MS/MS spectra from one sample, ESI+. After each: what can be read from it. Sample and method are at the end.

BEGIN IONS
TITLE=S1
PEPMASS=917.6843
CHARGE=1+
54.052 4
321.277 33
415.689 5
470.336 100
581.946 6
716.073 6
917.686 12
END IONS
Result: Ion formula probably C58H93O8+. This ion alone may not settle the call. It comes off at 8.5 min.

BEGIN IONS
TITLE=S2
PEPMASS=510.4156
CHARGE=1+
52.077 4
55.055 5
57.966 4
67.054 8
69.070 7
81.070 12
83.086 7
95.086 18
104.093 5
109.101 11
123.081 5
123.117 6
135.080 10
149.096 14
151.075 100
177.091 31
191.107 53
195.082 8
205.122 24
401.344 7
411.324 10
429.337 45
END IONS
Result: Fragment formulas: 429.337 C28H45O3+, 191.107 C12H15O2+, 177.091 C11H13O2+, 151.075 C9H11O2+. Ion formula probably C30H56NO5+. Confidence 0.74. It comes off at 8.5 min.

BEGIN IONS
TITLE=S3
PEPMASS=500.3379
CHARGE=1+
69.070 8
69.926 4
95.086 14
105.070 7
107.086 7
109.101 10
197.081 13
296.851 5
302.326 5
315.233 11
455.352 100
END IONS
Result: Low-mass fragments fit 109.101 C8H13+, 107.086 C8H11+, 105.070 C8H9+, 95.086 C7H11+, 69.070 C5H9+. It comes off at 8.5 min.

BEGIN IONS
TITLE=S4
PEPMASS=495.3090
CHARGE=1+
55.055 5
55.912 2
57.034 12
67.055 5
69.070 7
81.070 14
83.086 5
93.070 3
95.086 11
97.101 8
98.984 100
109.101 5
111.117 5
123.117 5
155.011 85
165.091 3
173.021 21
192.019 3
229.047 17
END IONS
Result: Assigned ions: 155.011 C3H8O5P+, 98.984 H4O4P+. Ion C24H48O8P+, likely [M+H]+ of C24H47O8P; structure open. Class: Glycerophospholipids. Confidence 0.99. It comes off at 8.6 min.

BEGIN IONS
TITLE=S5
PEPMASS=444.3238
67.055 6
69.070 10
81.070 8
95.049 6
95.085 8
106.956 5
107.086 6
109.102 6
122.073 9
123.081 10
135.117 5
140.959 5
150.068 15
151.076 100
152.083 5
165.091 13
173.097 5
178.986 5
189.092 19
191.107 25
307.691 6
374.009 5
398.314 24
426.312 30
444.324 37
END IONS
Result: Mass differences fit H2O to 426.312. Candidate ion formulas, none certain: C24H47NO4P+ 0.52; C26H42N3O3+ 0.10. If right, neutral C24H46NO4P, [M+H]+. If C24H47NO4P+: fragments: 426.312 C24H45NO3P+, 123.081 C8H11O+, 109.102 C8H13+, 95.085 C7H11+, 81.070 C6H9+, 69.070 C5H9+. It comes off at 8.9 min.

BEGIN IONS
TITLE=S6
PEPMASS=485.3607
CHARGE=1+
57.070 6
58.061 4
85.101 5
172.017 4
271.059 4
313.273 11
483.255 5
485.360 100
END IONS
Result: [M+Na]+ of C29H50O4; a weak lead is Cc1c(C)c2c(c(C)c1O)CCC(C)(CCCC(C)CCCC(C)(O)CCCC(C)(C)O)O2 or something close to it. Class: Prenol lipids. This ion alone may not settle the call. Confidence 0.51. It comes off at 8.9 min.

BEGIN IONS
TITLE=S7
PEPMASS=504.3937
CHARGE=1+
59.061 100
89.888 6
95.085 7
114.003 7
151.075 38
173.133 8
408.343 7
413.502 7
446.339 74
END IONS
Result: Low-mass fragments fit 173.133 C13H17+, 95.085 C7H11+, 59.061 C2H7N2+. It comes off at 8.9 min.

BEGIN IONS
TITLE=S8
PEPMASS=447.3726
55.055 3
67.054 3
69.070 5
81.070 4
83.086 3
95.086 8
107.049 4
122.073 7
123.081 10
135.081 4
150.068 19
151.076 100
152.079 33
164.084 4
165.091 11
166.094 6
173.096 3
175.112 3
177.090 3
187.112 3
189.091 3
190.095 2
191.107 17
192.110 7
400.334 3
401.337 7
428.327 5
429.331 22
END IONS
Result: Low-mass fragments fit 123.081 C8H11O+, 95.086 C7H11+, 69.070 C5H9+. It comes off at 8.9 min.

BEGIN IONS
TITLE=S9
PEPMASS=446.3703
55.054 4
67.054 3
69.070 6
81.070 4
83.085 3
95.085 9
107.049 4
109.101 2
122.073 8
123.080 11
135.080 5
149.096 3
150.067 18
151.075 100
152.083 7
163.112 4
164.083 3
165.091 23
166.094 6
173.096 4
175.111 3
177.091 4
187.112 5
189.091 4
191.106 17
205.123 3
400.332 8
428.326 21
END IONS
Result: Low-mass fragments fit 135.080 C9H11O+, 123.080 C8H11O+, 95.085 C7H11+, 69.070 C5H9+. It comes off at 8.9 min.

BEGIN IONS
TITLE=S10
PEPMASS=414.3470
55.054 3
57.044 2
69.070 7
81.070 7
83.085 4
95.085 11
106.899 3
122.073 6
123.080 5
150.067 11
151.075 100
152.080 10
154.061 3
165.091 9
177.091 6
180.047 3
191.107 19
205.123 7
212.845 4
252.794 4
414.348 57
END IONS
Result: Low-mass fragments fit 95.085 C7H11+, 81.070 C6H9+, 69.070 C5H9+. It comes off at 9.2 min.

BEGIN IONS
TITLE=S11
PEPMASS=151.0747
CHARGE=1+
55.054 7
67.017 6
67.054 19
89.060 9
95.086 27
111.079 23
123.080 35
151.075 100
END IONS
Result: Mass differences fit CO to 123.080. Fragments: 123.080 C8H11O+, 95.086 C7H11+, 67.054 C5H7+. Ion C9H11O2+, likely [M+H]+ of C9H10O2; structure open. Confidence 0.84. It comes off at 9.2 min.

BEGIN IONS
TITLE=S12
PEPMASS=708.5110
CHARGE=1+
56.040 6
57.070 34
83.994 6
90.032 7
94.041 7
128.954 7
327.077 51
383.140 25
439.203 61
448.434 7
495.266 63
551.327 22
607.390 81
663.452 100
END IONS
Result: Mass differences fit C2H7N to 663.452. Low-mass fragments fit 57.070 C4H9+. Candidate ion formulas, none certain: C46H66N3O3+ 0.13. It comes off at 9.9 min.

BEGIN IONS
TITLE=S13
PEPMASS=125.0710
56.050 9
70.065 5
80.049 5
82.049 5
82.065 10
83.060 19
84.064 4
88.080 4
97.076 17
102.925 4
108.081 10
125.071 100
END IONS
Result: Mass differences fit CO to 97.076, C2H2O to 83.060, HNCO to 82.065, CH3NO to 80.049. Fragments: 97.076 C5H9N2+, 83.060 C4H7N2+, 82.065 C5H8N+. Ion C6H9N2O+, likely [M+H]+ of C6H8N2O; structure open. Confidence 0.73. It comes off at 9.9 min.

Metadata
Species: Mus musculus
Mass spectrometer: Q Exactive
Dataset: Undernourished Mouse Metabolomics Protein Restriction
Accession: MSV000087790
